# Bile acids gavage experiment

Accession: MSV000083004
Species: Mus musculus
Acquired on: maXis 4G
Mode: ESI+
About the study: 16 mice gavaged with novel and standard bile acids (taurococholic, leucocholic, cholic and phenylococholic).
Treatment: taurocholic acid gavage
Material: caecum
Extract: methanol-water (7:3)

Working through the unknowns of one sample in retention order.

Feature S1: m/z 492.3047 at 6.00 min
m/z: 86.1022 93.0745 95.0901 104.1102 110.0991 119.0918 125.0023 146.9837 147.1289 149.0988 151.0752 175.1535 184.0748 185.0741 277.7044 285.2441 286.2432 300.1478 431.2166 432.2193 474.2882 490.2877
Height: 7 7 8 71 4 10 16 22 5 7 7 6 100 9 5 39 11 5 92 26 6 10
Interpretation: The ion is C24H47NO7P+. This scan alone may not settle the call. Some main peaks are unassigned, so the spectrum may be mixed.

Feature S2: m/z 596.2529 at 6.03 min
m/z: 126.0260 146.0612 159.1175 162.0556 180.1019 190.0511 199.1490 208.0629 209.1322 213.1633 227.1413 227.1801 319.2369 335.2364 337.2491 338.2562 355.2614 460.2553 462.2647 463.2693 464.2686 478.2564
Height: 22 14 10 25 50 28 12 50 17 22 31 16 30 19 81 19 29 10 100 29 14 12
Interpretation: Tentatively 3-Sulfocholyltaurine, CC(CCC(=O)NCCS(=O)(=O)O)C1CCC2C3C(O)CC4CC(OS(=O)(=O)O)CCC4(C)C3CC(O)C12C or a related isomer (C26H45NO10S2, [M+H]+). Class: Steroids and steroid derivatives. Estimated probability 0.52.
Peak assignments: 146.0612 = C9H8NO+ | 159.1175 = C12H15+ | 162.0556 = C9H8NO2+ | 180.1019 = C10H14NO2+ | 190.0511 = C10H8NO3+ | 199.1490 = C15H19+ | 208.0629 = C7H14NO4S+ | 209.1322 = C16H17+ | 213.1633 = C16H21+ | 227.1801 = C17H23+ | 335.2364 = C24H31O+ | 338.2562 = C16H36NO6+ | 478.2564 = C26H38O8+•
Possible structures for C26H45NO10S2 [M+H]+ (probability): 40% 3-Sulfocholyltaurine, CC(CCC(=O)NCCS(=O)(=O)O)C1CCC2C3C(O)CC4CC(OS(=O)(=O)O)CCC4(C)C3CC(O)C12C | 13% CC(CCC(=O)NCCS(=O)(=O)O)C1CCC2C3C(OS(=O)(=O)O)CC4CC(O)CCC4(C)C3CC(O)C12C | 6% CC(CCC(=O)NCCS(=O)(=O)O)C1CCC2C3C(OS(=O)(=O)O)C(O)C4CC(O)CCC4(C)C3CCC12C | 41% not listed

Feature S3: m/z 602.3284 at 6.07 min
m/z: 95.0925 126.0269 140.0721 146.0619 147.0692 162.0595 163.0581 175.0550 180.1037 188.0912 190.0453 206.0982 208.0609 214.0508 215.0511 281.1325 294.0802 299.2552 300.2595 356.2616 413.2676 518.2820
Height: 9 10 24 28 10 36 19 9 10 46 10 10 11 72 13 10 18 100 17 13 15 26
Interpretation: Formula: undetermined. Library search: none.

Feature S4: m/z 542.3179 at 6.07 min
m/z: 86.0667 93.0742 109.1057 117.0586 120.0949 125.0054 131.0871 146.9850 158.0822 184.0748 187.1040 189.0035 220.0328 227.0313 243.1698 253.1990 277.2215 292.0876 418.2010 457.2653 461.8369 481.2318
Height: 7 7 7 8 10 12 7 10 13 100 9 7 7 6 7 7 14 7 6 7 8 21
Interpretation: Ion formula probably C28H49NO7P+. This scan alone may not settle the call.

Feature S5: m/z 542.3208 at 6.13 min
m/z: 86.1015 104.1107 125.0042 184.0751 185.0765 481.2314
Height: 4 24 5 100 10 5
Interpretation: A weak lead: LPC 20:5, C28H48NO7P, [M+H]+. This scan alone may not settle the call. Estimated probability 0.68.
Peak assignments: 184.0751 = C12H10NO+

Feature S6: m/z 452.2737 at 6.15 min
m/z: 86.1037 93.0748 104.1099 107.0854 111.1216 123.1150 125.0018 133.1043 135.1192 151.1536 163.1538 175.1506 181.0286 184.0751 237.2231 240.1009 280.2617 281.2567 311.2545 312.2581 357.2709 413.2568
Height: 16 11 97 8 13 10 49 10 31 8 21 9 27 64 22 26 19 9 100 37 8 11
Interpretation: The ion is C21H43NO7P+.

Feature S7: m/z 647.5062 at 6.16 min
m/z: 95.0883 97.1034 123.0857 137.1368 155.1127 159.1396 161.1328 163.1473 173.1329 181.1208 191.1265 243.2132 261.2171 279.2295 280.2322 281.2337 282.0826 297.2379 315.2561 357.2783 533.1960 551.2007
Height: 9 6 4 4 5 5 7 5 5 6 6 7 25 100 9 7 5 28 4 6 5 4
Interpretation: Ion formula probably C36H71O9+. This scan alone may not settle the call.

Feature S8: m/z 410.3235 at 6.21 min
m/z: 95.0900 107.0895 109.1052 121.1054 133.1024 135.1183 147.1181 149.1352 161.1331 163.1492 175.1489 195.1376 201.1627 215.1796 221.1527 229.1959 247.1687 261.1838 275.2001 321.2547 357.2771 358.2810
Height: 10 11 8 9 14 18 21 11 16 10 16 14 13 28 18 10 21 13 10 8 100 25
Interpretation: The ion is C24H44NO4+.

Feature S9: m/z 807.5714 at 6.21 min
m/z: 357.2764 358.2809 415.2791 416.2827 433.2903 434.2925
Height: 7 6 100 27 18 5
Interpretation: The ion is C48H80NaO8+. This scan alone may not settle the call.

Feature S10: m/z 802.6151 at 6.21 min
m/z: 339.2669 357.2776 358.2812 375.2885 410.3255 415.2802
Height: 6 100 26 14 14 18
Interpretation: Ion formula probably C48H84NO8+. Another ion of the same compound would help confirm this. Estimated probability 0.82.
Peak assignments: 339.2669 = C24H35O+ | 357.2776 = C24H37O2+ | 375.2885 = C24H39O3+ | 410.3255 = C24H44NO4+

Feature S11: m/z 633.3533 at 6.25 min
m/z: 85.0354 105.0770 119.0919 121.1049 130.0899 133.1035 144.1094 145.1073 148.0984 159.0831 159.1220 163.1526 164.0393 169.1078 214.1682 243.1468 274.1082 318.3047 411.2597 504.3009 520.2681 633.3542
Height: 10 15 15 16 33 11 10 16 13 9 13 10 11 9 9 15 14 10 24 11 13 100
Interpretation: Low-mass fragments fit 169.1078 C7H13N4O+. Formula: undetermined. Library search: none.

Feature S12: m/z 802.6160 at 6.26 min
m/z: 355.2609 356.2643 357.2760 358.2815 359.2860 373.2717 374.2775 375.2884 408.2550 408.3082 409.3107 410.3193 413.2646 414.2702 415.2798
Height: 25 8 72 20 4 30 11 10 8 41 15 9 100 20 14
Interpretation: The ion is C48H84NO8+. Another ion of the same compound would help confirm this.

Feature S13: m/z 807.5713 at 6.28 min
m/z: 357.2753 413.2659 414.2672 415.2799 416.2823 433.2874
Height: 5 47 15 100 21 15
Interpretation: The ion is C48H80NaO8+.

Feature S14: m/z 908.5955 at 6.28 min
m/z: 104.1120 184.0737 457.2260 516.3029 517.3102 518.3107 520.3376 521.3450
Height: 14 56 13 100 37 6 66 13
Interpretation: Ion formula probably C50H87NO11P+. This scan alone may not settle the call. Estimated probability 0.69.
Peak assignments: 184.0737 = C5H15NO4P+ | 457.2260 = C29H31NO4+• | 516.3029 = C30H45O5P+• | 517.3102 = C30H46O5P+ | 520.3376 = C26H51NO7P+

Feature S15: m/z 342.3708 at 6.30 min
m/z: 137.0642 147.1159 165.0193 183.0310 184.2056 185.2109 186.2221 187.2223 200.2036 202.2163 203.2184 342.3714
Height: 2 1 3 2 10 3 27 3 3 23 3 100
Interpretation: Ion formula probably C22H48NO+. This scan alone may not settle the call. Estimated probability 0.75.
Peak assignments: 184.2056 = C12H26N+ | 186.2221 = C12H28N+ | 202.2163 = C12H28NO+ | 342.3714 = C22H48NO+ precursor

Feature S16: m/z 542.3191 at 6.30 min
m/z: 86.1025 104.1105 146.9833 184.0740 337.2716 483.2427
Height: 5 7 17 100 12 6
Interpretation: A weak lead: LPC 20:5, C28H48NO7P, [M+H]+. This scan alone may not settle the call. Estimated probability 0.64.
Peak assignments: 184.0740 = C5H15NO4P+

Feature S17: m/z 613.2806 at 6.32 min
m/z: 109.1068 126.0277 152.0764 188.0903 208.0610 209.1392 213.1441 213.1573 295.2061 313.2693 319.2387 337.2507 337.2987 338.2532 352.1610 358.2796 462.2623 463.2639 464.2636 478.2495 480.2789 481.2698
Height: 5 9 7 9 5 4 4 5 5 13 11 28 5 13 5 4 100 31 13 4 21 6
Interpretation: The ion is C26H49N2O10S2+. This scan alone may not settle the call.

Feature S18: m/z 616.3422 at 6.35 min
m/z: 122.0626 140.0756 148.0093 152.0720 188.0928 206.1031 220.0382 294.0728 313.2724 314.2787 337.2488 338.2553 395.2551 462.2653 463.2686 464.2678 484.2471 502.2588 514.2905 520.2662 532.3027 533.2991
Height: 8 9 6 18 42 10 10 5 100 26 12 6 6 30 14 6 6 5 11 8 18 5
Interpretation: Ion C27H55NO12P+, likely [M+H]+ of C27H54NO12P; structure open.

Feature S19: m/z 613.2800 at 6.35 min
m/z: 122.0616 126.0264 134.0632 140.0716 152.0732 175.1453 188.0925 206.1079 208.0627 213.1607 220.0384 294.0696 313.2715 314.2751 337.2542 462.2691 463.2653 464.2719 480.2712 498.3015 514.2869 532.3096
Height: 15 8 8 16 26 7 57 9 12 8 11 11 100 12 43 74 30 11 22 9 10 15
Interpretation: The ion is C26H49N2O10S2+. Class: Steroids and steroid derivatives. This scan alone may not settle the call. Estimated probability 0.97.
Peak assignments: 134.0632 = C5H12NOS+ | 140.0716 = C7H10NO2+ | 175.1453 = C8H19N2O2+ | 188.0925 = C8H14NO4+ | 208.0627 = C13H8N2O+• | 213.1607 = C11H21N2O2+ | 532.3096 = C26H46NO10+ (loss of H3NS2)

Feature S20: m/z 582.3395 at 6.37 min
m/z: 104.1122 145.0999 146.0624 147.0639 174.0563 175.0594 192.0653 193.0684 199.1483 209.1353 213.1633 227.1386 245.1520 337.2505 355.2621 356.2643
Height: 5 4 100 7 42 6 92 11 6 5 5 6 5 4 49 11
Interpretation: The ion is C34H48NO7+. This scan alone may not settle the call.

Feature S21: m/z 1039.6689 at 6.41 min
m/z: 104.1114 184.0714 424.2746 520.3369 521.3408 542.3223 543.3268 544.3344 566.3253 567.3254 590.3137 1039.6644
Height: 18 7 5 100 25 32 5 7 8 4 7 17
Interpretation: Ion formula probably C52H101N2O14P2+. Some main peaks are unassigned, so the spectrum may be mixed.

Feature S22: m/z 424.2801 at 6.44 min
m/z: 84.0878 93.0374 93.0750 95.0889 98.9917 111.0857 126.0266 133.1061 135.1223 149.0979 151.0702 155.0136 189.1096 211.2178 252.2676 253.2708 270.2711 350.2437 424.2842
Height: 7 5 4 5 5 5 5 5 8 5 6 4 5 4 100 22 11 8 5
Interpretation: Ion formula probably C20H43NO6P+. Estimated probability 0.74.
Peak assignments: 252.2676 = C17H34N+ | 424.2842 = C20H43NO6P+ precursor
